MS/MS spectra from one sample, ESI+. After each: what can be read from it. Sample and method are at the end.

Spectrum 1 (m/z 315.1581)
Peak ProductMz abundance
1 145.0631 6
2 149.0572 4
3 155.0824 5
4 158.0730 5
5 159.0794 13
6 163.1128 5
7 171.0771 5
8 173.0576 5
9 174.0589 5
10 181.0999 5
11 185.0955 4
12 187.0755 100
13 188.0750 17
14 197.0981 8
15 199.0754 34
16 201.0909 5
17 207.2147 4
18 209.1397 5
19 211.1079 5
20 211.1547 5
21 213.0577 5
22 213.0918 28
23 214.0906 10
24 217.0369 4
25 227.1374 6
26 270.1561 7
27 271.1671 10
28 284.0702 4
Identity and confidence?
Tentatively CC(=O)c1ccc2c(c1)C(=O)CC1C(C)(C(=O)O)CCCC21C (C19H22O4, [M+H]+). Class: Prenol lipids. Eluted at 4.7 min.
Peak formulas, by exact mass: 271.1671 = C18H23O2+ loss of CO2; 213.0918 = C14H13O2+; 201.0909 = C13H13O2+; 199.0754 = C13H11O2+; 187.0755 = C12H11O2+; 185.0955 = C13H13O+; 181.0999 = C14H13+; 159.0794 = C11H11O+; 145.0631 = C10H9O+
Ranked candidates for C19H22O4 [M+H]+: CC(=O)c1ccc2c(c1)C(=O)CC1C(C)(C(=O)O)CCCC21C 0.55; something else 0.45

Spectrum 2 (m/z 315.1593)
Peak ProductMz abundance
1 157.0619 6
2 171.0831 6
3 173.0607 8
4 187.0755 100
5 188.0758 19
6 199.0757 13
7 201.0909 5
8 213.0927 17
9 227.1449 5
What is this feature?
Tentatively CC(=O)c1ccc2c(c1)C(=O)CC1C(C)(C(=O)O)CCCC21C (C19H22O4, [M+H]+). Class: Prenol lipids. Eluted at 4.7 min.
Peak formulas, by exact mass: 201.0909 = C13H13O2+; 199.0757 = C13H11O2+; 187.0755 = C12H11O2+; 173.0607 = C11H9O2+
Ranked candidates for C19H22O4 [M+H]+: CC(=O)c1ccc2c(c1)C(=O)CC1C(C)(C(=O)O)CCCC21C 0.57; something else 0.43

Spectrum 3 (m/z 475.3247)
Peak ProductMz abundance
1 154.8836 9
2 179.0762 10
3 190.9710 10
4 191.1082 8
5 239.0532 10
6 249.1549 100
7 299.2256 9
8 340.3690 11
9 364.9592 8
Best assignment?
Best ion formula, uncertain: C24H44N4NaO4+. Another ion of the same compound would help confirm this. Eluted at 1.3 min.
Peak formulas, by exact mass: 179.0762 = C4H11N4O4+

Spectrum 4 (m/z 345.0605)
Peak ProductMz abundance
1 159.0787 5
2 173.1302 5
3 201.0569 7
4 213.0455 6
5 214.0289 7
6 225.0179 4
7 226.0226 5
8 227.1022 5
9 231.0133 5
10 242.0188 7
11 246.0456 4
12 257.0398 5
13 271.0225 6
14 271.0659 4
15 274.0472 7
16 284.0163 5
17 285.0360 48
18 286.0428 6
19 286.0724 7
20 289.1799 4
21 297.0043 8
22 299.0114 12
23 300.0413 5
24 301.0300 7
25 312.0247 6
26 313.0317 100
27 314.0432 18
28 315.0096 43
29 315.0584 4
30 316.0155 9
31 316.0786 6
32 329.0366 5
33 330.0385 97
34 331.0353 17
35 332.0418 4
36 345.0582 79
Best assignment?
The ion is C17H13O8+. This scan alone may not settle the call. Eluted at 4.5 min.
Peak formulas, by exact mass: 345.0582 = C17H13O8+ (precursor); 313.0317 = C16H9O7+ loss of CH4O; 231.0133 = C8H7O8+

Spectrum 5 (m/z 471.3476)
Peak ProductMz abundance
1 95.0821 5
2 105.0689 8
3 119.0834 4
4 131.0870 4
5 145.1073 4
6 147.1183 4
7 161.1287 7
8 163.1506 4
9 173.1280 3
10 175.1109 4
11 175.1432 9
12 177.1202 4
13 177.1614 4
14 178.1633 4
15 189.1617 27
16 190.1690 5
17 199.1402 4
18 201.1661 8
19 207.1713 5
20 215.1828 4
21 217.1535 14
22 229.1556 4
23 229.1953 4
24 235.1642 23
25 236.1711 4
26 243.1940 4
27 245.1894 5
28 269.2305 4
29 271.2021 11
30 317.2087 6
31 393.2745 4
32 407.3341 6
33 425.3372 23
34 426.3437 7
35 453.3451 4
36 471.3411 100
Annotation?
Precursor loses CH2O2 + H2O to 407.3341. Fragments with one fitting formula: 145.1073 C5H13N4O+. No formula scored well. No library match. Eluted at 6.2 min.

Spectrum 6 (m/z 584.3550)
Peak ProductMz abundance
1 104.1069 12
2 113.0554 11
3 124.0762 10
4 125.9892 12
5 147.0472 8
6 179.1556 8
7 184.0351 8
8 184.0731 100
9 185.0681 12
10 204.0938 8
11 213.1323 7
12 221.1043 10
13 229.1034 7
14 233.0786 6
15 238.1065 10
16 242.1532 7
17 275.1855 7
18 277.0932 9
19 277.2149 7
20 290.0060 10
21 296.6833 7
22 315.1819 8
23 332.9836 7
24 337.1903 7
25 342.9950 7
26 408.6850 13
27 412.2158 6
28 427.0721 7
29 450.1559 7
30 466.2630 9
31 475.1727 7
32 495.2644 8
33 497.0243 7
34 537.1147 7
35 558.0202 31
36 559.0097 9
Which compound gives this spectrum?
Fragments with one fitting formula: 124.0762 C7H10NO+, 104.1069 C5H14NO+. No formula scored well. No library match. Eluted at 4.2 min.

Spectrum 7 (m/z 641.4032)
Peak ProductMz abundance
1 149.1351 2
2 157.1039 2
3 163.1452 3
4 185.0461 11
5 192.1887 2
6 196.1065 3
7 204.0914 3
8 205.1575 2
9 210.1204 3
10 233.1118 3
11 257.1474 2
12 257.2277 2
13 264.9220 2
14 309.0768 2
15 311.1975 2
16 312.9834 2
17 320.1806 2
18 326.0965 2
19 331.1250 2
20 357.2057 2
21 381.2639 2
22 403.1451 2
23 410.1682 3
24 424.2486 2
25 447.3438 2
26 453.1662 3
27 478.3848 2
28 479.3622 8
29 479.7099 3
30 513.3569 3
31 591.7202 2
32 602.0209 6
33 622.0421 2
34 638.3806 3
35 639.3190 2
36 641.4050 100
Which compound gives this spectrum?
Best ion formula, uncertain: C36H58NaO8+. This scan alone may not settle the call. Eluted at 5.9 min.

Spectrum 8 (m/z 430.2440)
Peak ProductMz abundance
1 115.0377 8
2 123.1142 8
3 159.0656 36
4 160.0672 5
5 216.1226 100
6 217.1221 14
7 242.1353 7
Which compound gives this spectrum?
Likely COC(=O)CCC(=O)OCCN1C(C)(C)CC(OC(=O)CCC(=O)OC)CC1(C)C (C21H35NO8, [M+H]+). Class: Carboxylic acids and derivatives. Eluted at 3.3 min.
Peak formulas, by exact mass: 217.1221 = C14H17O2+; 216.1226 = C10H18NO4+; 159.0656 = C7H11O4+; 115.0377 = C5H7O3+
Ranked candidates for C21H35NO8 [M+H]+: COC(=O)CCC(=O)OCCN1C(C)(C)CC(OC(=O)CCC(=O)OC)CC1(C)C 0.76; something else 0.24

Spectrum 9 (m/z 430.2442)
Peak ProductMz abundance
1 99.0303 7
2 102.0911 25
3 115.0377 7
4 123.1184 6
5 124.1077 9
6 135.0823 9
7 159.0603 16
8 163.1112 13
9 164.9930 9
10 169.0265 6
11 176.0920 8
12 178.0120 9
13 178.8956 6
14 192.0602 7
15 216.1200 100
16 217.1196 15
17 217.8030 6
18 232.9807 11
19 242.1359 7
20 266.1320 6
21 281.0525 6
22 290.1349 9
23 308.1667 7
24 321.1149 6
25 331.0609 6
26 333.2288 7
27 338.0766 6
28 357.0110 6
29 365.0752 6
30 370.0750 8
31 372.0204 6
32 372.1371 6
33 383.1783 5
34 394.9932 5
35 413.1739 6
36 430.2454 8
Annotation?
The ion is C21H36NO8+. This scan alone may not settle the call. Much of the strong signal is not assigned to this ion. Eluted at 3.3 min.

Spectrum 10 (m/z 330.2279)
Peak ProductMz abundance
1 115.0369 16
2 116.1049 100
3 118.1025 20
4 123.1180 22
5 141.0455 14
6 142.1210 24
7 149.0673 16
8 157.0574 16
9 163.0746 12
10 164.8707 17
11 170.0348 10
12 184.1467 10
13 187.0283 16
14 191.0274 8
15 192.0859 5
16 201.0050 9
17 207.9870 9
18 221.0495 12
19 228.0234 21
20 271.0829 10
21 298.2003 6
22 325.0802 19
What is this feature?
Best ion formula, uncertain: C17H32NO5+. This scan alone may not settle the call. Eluted at 2.8 min.

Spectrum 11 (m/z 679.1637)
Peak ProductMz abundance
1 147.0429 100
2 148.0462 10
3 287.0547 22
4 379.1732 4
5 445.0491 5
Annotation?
Best ion formula, uncertain: C34H31O15+. Eluted at 4.8 min.
Peak formulas, by exact mass: 287.0547 = C15H11O6+; 147.0429 = C9H7O2+

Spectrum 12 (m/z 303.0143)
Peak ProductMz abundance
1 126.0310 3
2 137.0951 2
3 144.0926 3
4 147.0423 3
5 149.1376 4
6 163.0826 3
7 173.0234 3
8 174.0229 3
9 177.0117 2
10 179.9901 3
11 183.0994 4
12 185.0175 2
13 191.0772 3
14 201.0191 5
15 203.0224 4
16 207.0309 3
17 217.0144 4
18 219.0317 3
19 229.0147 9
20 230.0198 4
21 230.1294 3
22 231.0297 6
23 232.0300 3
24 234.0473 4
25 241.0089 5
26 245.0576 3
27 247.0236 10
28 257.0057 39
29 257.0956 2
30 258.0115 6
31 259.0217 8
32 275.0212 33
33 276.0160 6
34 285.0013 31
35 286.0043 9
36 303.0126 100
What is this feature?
[M+H]+ of C14H6O8; a weak lead is Ellagic acid, O=c1oc2c(O)c(O)cc3c(=O)oc4c(O)c(O)cc1c4c23 or something close to it. This scan alone may not settle the call. Eluted at 3.1 min.
Peak formulas, by exact mass: 303.0126 = C14H7O8+ (precursor); 259.0217 = C13H7O6+ loss of CO2; 247.0236 = C12H7O6+ loss of C2O2; 231.0297 = C12H7O5+ loss of C2O3
Ranked candidates for C14H6O8 [M+H]+: Ellagic acid, O=c1oc2c(O)c(O)cc3c(=O)oc4c(O)c(O)cc1c4c23 0.31; O=c1c(O)cc2c(O)oc3c(=O)cc(O)c4c(O)oc1c2c43 0.03; something else 0.66

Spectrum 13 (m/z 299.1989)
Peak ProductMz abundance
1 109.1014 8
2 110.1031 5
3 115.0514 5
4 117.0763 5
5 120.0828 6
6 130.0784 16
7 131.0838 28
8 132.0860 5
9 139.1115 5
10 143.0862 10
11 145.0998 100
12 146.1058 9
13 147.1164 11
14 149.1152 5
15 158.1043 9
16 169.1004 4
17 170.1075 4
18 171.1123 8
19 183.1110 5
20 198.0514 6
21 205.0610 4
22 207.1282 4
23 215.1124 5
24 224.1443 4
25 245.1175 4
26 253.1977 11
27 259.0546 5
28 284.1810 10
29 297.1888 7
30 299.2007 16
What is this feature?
Best ion formula, uncertain: C20H27O2+. Eluted at 5.1 min.
Peak formulas, by exact mass: 299.2007 = C20H27O2+ (precursor); 169.1004 = C13H13+; 147.1164 = C11H15+; 145.0998 = C11H13+; 143.0862 = C11H11+; 139.1115 = C9H15O+; 109.1014 = C8H13+

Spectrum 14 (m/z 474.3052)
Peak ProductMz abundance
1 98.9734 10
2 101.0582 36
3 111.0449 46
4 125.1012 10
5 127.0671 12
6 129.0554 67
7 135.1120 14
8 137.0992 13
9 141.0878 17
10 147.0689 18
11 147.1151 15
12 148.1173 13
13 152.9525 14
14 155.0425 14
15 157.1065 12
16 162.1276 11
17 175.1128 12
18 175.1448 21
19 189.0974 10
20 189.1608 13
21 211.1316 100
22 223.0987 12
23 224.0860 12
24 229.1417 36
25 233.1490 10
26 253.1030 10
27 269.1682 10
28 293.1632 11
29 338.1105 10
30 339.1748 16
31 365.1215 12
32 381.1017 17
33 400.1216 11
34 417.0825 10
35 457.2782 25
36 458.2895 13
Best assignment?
Best ion formula, uncertain: C24H44NO8+. Eluted at 6.3 min.
Peak formulas, by exact mass: 457.2782 = C24H41O8+ loss of NH3; 229.1417 = C12H21O4+; 211.1316 = C12H19O3+; 175.1128 = C12H15O+; 162.1276 = C11H16N+; 147.1151 = C11H15+; 129.0554 = C6H9O3+; 111.0449 = C6H7O2+; 101.0582 = C5H9O2+
Ranked candidates for C24H40O8 [M+NH4]+: 1,4,15,18-tetraoxacyclooctacosane-5,14,19,28-tetrone, O=C1CCCCCCCCC(=O)OCCOC(=O)CCCCCCCCC(=O)OCCO1 0.19; something else 0.81

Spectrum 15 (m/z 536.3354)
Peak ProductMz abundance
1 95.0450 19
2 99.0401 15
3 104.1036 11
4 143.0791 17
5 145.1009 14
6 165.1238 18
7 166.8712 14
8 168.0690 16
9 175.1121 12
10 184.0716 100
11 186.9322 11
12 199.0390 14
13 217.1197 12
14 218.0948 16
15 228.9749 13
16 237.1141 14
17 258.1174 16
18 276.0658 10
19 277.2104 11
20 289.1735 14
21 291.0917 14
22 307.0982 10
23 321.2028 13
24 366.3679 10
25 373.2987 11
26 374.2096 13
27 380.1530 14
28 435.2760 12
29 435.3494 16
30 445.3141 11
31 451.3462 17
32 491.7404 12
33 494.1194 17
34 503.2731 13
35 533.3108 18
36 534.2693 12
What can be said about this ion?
Best ion formula, uncertain: C26H51NO8P+. Eluted at 5.0 min.

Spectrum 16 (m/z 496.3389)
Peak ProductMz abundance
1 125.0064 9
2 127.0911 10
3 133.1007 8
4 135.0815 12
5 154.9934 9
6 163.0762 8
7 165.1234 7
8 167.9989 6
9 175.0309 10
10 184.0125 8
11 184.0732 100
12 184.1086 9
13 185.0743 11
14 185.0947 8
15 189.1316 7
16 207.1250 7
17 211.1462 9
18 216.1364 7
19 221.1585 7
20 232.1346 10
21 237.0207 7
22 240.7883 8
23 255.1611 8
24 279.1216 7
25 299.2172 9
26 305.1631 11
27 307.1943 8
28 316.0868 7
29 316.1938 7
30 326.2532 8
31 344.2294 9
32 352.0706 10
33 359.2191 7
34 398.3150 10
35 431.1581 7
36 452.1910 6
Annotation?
Best ion formula, uncertain: C24H51NO7P+. Eluted at 5.9 min.
Peak formulas, by exact mass: 359.2191 = C15H36O7P+; 232.1346 = C14H18NO2+; 216.1364 = C14H18NO+; 184.1086 = C6H19NO3P+; 184.0732 = C5H15NO4P+; 163.0762 = C10H11O2+; 135.0815 = C9H11O+; 133.1007 = C10H13+

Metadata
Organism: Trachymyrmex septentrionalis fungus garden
MS platform: maXis
Study design: Fungus gardens of the ant Trachymyrmex septentrionalis were extracted and profiled by LC-MS/MS for metabolomics. Samples are numbered fungus garden extracts with no explicit treatment groups, alongside methanol blanks and standard mixes.
Extract: DCM:MeOH 2:1
Material: fungus garden
Method: C18 UHPLC, maXis Q-TOF ESI
Dataset: 20180213 NSF FGA metadata MassIVE
Accession: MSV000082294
